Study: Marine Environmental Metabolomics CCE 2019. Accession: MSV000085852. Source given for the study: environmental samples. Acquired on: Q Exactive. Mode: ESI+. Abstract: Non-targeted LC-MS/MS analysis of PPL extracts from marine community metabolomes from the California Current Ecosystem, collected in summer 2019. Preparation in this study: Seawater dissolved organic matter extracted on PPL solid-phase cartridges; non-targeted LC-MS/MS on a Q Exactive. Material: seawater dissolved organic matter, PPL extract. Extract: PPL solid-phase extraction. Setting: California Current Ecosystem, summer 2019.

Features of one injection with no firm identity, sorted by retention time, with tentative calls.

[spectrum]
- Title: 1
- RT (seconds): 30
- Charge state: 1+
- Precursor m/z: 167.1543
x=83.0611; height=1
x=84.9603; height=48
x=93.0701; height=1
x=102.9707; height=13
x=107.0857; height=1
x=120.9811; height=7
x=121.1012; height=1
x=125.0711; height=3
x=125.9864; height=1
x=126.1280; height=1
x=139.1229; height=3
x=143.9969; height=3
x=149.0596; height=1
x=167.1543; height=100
Likely inorganic or metal-containing ion. A better scan would help confirm this. (p = 0.78)

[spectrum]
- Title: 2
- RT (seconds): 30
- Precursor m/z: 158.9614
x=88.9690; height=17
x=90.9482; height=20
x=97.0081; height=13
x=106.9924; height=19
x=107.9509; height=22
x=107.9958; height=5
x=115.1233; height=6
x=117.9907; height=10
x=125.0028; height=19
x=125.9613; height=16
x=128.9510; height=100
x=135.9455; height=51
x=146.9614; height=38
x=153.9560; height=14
Likely inorganic or metal-containing ion. (p = 0.80)

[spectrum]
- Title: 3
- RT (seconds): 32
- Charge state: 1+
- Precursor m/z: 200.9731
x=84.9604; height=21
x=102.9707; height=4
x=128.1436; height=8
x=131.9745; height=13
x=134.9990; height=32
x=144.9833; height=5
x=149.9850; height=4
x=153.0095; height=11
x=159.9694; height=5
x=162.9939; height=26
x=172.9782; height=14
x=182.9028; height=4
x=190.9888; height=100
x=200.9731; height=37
Reads as calcium adduct ion (CaC8H3NO3+). (p = 0.93)

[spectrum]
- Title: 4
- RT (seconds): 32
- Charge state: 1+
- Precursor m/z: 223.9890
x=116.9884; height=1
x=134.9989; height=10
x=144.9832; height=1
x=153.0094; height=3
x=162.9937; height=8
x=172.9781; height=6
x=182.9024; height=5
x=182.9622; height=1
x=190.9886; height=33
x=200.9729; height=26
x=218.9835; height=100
Likely metal adduct ion. (p = 0.58)

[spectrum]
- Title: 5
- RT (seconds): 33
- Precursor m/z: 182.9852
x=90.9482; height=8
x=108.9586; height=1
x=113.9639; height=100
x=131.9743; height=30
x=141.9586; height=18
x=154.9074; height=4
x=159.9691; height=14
Likely inorganic or metal-containing ion. (p = 0.80)

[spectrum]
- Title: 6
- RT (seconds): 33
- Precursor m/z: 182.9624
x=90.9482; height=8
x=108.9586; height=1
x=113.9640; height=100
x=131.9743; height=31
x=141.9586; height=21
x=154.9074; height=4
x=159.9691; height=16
Likely inorganic or metal-containing ion. (p = 0.80)

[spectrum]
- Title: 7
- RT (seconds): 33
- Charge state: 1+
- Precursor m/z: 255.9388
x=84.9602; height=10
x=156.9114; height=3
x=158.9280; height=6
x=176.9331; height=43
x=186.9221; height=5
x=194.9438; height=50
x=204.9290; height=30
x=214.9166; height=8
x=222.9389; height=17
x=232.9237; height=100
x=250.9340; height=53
Likely inorganic or metal-containing ion. (p = 0.80)

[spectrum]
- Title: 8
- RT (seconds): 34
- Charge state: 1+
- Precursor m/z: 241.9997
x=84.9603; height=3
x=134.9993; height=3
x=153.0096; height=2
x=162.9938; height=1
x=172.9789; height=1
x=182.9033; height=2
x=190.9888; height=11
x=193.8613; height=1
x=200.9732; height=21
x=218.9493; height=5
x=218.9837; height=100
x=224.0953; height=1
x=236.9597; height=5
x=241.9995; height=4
Likely inorganic or metal-containing ion. (p = 0.80)

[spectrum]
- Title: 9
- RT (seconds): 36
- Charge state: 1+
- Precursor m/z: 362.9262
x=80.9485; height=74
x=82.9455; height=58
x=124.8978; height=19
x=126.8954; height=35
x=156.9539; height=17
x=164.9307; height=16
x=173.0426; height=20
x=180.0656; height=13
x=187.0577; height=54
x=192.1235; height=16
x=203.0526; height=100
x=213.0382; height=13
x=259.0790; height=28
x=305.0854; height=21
Likely inorganic or metal-containing ion. A better scan would help confirm this. (p = 0.78)

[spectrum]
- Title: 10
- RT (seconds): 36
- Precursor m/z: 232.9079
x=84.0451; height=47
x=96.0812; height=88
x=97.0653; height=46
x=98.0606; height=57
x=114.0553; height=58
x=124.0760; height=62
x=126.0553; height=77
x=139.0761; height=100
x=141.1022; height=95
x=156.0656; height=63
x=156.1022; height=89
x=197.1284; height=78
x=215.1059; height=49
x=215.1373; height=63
No confident match or formula.

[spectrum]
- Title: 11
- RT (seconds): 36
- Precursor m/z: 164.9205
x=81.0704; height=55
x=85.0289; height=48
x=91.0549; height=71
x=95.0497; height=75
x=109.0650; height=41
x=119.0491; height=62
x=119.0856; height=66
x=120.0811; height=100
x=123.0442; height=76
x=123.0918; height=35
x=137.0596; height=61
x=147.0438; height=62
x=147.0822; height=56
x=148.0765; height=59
No confident match or formula.

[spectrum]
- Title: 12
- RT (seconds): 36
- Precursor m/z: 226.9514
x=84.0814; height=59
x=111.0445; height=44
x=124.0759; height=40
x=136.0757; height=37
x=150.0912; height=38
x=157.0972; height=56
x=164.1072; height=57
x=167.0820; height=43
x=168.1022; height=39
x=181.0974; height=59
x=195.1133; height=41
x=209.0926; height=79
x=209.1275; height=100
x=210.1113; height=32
Likely inorganic or metal-containing ion. A better scan would help confirm this. (p = 0.78)

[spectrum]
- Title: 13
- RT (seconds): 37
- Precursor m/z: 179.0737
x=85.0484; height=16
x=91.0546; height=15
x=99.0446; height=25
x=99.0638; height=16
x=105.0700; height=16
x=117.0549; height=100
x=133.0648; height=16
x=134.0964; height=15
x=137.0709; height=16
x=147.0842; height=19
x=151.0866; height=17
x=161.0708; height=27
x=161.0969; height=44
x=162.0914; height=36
By mass alone: 117.0549 C5H9O3+.

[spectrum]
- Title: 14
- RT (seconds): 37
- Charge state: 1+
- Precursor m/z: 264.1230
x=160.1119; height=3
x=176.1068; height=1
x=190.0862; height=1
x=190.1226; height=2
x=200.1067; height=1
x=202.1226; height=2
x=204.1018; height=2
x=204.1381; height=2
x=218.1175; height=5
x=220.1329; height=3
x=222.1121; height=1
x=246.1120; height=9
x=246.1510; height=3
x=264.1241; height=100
Ion formula C14H18NO4+; adduct and structure open. (p = 1.00).
Peak assignments: m/z 160.1119 C11H14N+; m/z 176.1068 C11H14NO+ (C3H4O3 lost); m/z 190.0862 C11H12NO2+ (C3H6O2 lost); m/z 190.1226 C12H16NO+ (C2H2O3 lost); m/z 200.1067 C13H14NO+ (CH2O2 + H2O lost); m/z 202.1226 C13H16NO+ (CH2O3 lost); m/z 204.1018 C12H14NO2+ (C2H4O2 lost); m/z 218.1175 C13H16NO2+ (CH2O2 lost); m/z 220.1329 C13H18NO2+ (CO2 lost); m/z 264.1241 precursor

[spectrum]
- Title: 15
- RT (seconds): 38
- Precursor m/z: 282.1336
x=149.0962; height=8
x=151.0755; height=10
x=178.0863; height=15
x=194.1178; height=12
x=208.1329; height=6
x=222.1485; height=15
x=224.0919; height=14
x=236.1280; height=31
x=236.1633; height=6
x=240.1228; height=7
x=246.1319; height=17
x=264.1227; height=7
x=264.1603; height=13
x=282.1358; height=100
Likely formula C14H19NO5 ([M+H]+, ion C14H20NO5+). (p = 0.90).
Peak assignments: m/z 149.0962 C10H13O+; m/z 151.0755 C9H11O2+; m/z 178.0863 C10H12NO2+; m/z 194.1178 C11H16NO2+ (C3H4O3 lost); m/z 208.1329 C12H18NO2+ (C2H2O3 lost); m/z 224.0919 C11H14NO4+ (C3H6O lost); m/z 236.1280 C13H18NO3+ (CH2O2 lost); m/z 240.1228 C12H18NO4+ (C2H2O lost); m/z 282.1358 precursor

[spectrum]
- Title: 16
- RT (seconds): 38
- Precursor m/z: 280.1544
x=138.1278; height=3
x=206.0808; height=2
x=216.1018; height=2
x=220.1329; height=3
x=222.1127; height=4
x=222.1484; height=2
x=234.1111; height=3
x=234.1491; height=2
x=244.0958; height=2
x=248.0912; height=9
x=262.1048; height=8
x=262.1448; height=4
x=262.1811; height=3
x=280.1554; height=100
Tentative composition C15H22NO4+. A better scan would help confirm this.

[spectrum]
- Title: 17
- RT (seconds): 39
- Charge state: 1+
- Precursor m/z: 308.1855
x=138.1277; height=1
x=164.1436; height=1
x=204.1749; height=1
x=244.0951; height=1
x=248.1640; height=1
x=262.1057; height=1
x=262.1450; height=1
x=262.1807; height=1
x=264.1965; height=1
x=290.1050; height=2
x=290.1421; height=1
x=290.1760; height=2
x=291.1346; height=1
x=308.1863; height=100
Tentative composition C17H26NO4+. (p = 0.76).
Peak assignments: m/z 138.1277 C9H16N+; m/z 164.1436 C11H18N+; m/z 204.1749 C14H22N+; m/z 262.1450 C15H20NO3+ (C2H6O lost); m/z 262.1807 C16H24NO2+ (CH2O2 lost); m/z 264.1965 C16H26NO2+ (CO2 lost); m/z 290.1760 C17H24NO3+ (H2O lost); m/z 308.1863 precursor

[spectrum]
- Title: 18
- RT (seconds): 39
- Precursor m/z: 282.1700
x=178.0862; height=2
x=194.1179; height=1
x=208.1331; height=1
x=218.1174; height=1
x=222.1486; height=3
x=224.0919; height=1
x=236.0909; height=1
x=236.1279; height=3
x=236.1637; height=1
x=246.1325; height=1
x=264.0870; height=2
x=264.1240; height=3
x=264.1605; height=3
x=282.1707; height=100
Likely formula C15H23NO4 ([M+H]+, ion C15H24NO4+). (p = 0.72).
Peak assignments: m/z 178.0862 C10H12NO2+; m/z 194.1179 C11H16NO2+ (C4H8O2 lost); m/z 208.1331 C12H18NO2+ (C3H6O2 lost); m/z 218.1174 C13H16NO2+ (C2H8O2 lost); m/z 222.1486 C13H20NO2+ (C2H4O2 lost); m/z 224.0919 C11H14NO4+ (C4H10 lost); m/z 236.1279 C13H18NO3+ (C2H6O lost); m/z 264.1605 C15H22NO3+ (H2O lost); m/z 282.1707 precursor

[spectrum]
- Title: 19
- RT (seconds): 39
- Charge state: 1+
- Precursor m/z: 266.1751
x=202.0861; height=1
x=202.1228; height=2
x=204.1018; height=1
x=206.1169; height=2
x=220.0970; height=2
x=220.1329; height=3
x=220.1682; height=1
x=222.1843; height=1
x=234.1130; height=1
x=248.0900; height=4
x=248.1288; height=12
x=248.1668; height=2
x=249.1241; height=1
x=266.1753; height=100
Ion formula C15H24NO3+; adduct and structure open.

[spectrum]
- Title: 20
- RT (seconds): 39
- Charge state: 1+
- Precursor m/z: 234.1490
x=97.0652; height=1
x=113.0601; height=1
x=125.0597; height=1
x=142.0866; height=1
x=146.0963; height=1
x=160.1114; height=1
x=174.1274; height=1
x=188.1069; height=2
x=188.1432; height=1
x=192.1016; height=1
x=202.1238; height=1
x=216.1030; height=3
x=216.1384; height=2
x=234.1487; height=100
Ion formula C14H20NO2+; adduct and structure open. (p = 1.00).
Peak assignments: m/z 97.0652 C6H9O+; m/z 113.0601 C6H9O2+; m/z 125.0597 C7H9O2+; m/z 142.0866 C7H12NO2+ (C7H8 lost); m/z 146.0963 C10H12N+ (C4H8O2 lost); m/z 174.1274 C12H16N+ (C2H4O2 lost); m/z 188.1069 C12H14NO+ (C2H6O lost); m/z 188.1432 C13H18N+ (CH2O2 lost); m/z 192.1016 C11H14NO2+ (C3H6 lost); m/z 202.1238 C13H16NO+ (CH4O lost); m/z 216.1384 C14H18NO+ (H2O lost); m/z 234.1487 precursor

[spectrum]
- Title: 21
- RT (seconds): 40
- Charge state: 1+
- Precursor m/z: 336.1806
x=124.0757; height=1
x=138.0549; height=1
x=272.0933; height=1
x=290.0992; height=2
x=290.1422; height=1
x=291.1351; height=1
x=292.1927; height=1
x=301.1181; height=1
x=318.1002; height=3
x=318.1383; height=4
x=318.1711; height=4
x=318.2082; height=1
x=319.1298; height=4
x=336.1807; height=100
Tentative composition C18H26NO5+. (p = 0.78).
Peak assignments: m/z 124.0757 C7H10NO+; m/z 138.0549 C7H8NO2+; m/z 318.1711 C18H24NO4+ (H2O lost); m/z 336.1807 precursor

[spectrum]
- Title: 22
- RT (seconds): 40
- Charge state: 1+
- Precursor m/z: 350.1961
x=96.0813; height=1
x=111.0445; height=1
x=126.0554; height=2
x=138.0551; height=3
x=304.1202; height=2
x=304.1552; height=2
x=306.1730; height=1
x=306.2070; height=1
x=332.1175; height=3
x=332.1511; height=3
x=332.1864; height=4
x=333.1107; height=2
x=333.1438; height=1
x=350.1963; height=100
Tentative composition C19H28NO5+. A better scan would help confirm this. (p = 0.88).
Ranked candidates for C19H27NO5 [M+H]+: 0.12 COc1cc2c(cc1OC)C1CC(O)C(CC(C)C(=O)O)CN1CC2; 0.88 something else
Peak assignments: m/z 96.0813 C6H10N+; m/z 111.0445 C6H7O2+; m/z 126.0554 C6H8NO2+; m/z 138.0551 C7H8NO2+; m/z 304.1552 C17H22NO4+ (C2H6O lost); m/z 306.2070 C18H28NO3+ (CO2 lost); m/z 332.1864 C19H26NO4+ (H2O lost); m/z 350.1963 precursor

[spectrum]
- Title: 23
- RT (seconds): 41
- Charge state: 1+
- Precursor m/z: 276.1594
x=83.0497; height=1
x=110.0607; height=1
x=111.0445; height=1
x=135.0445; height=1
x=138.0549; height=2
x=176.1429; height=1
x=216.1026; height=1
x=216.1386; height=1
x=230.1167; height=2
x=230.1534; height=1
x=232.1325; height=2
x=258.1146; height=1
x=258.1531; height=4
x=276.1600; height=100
Tentative composition C16H22NO3+. (p = 0.63).
Ranked candidates for C16H21NO3 [M+H]+: 0.19 Annotine, CC12CC34C5CCCN3CC=CC4(O)C1CC5OC2=O; 0.06 Annotinine, CC1CC23C4CCCN2CC2OC2C13C1CC4OC1=O; 0.04 O=C1CC2=C(CCCN3CCC4=CCC(O)CC423)CO1; 0.03 CC1CC(=O)C23CCCN4CCCC42C(=O)C(O)=C3C1; 0.68 something else
Peak assignments: m/z 83.0497 C5H7O+; m/z 110.0607 C6H8NO+; m/z 111.0445 C6H7O2+; m/z 135.0445 C8H7O2+; m/z 138.0549 C7H8NO2+; m/z 176.1429 C12H18N+; m/z 216.1026 C13H14NO2+ (C3H8O lost); m/z 216.1386 C14H18NO+ (C2H4O2 lost); m/z 276.1600 precursor

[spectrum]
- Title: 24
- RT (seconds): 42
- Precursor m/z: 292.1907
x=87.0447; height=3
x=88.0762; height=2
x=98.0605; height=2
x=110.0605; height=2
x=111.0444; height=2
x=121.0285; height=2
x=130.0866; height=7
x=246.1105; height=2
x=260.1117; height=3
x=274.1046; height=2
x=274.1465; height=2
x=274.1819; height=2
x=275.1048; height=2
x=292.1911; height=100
Likely formula C17H25NO3 ([M+H]+, ion C17H26NO3+). (p = 0.73).
Peak assignments: m/z 87.0447 C4H7O2+; m/z 88.0762 C4H10NO+; m/z 98.0605 C5H8NO+; m/z 110.0605 C6H8NO+; m/z 111.0444 C6H7O2+; m/z 121.0285 C7H5O2+; m/z 130.0866 C6H12NO2+; m/z 274.1819 C17H24NO2+ (H2O lost); m/z 292.1911 precursor

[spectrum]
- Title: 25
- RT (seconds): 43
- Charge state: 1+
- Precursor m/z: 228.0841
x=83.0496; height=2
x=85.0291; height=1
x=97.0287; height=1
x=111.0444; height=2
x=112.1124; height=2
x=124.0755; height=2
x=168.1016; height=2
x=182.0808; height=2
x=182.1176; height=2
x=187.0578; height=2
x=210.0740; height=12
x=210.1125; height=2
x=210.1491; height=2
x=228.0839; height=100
Tentative composition C8H15NNaO5+. (p = 0.81).
Peak assignments: m/z 83.0496 C5H7O+; m/z 85.0291 C4H5O2+; m/z 97.0287 C5H5O2+; m/z 111.0444 C6H7O2+; m/z 124.0755 C7H10NO+; m/z 187.0578 C6H12NaO5+ (C2H3N lost); m/z 210.0740 C8H13NNaO4+ (H2O lost); m/z 228.0839 precursor

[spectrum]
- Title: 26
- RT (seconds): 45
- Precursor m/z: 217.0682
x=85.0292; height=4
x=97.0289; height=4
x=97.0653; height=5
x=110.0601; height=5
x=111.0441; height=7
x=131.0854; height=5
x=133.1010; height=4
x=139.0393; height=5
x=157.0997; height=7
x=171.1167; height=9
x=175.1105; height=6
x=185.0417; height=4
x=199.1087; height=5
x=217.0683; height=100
Tentative composition C7H14NaO6+. A better scan would help confirm this.

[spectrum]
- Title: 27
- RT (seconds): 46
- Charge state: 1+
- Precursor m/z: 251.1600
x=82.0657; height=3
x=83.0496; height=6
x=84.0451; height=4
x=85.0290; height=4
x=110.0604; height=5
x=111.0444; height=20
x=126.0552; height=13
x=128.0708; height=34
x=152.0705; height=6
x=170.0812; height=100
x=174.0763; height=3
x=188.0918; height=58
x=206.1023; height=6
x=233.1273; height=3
Likely formula C10H19NO5 ([M+NH4]+, ion C10H23N2O5+). (p = 0.80).
Peak assignments: m/z 83.0496 C5H7O+; m/z 84.0451 C4H6NO+; m/z 85.0290 C4H5O2+; m/z 110.0604 C6H8NO+; m/z 111.0444 C6H7O2+; m/z 126.0552 C6H8NO2+; m/z 128.0708 C6H10NO2+; m/z 152.0705 C8H10NO2+ (C2H13NO3 lost); m/z 170.0812 C8H12NO3+ (C2H11NO2 lost); m/z 188.0918 C8H14NO4+ (C2H9NO lost); m/z 206.1023 C8H16NO5+ (C2H7N lost)

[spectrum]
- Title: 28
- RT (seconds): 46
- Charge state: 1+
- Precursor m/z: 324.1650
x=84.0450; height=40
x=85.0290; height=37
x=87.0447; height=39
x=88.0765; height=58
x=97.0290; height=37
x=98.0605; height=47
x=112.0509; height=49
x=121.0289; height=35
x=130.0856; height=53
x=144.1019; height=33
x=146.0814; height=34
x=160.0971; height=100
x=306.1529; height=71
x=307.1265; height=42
Likely formula C13H25NO8 ([M+H]+, ion C13H26NO8+). A better scan would help confirm this. (p = 0.89).
Peak assignments: m/z 84.0450 C4H6NO+; m/z 85.0290 C4H5O2+; m/z 87.0447 C4H7O2+; m/z 88.0765 C4H10NO+; m/z 97.0290 C5H5O2+; m/z 98.0605 C5H8NO+; m/z 121.0289 C7H5O2+; m/z 130.0856 C6H12NO2+; m/z 144.1019 C7H14NO2+; m/z 146.0814 C6H12NO3+; m/z 160.0971 C7H14NO3+

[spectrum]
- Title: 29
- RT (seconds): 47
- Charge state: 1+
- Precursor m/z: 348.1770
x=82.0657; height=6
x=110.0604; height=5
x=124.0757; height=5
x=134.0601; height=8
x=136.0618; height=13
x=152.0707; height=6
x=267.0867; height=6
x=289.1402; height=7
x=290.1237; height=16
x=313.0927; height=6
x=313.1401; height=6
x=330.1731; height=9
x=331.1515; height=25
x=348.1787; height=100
Tentative composition C14H26N3O7+. A better scan would help confirm this. (p = 0.81).
Peak assignments: m/z 82.0657 C5H8N+; m/z 110.0604 C6H8NO+; m/z 124.0757 C7H10NO+; m/z 134.0601 C8H8NO+; m/z 136.0618 C4H10NO4+; m/z 152.0707 C8H10NO2+; m/z 289.1402 C12H21N2O6+ (C2H5NO lost); m/z 290.1237 C12H20NO7+ (C2H6N2 lost); m/z 313.1401 C14H21N2O6+ (H2O + NH3 lost); m/z 331.1515 C14H23N2O7+ (NH3 lost); m/z 348.1787 precursor
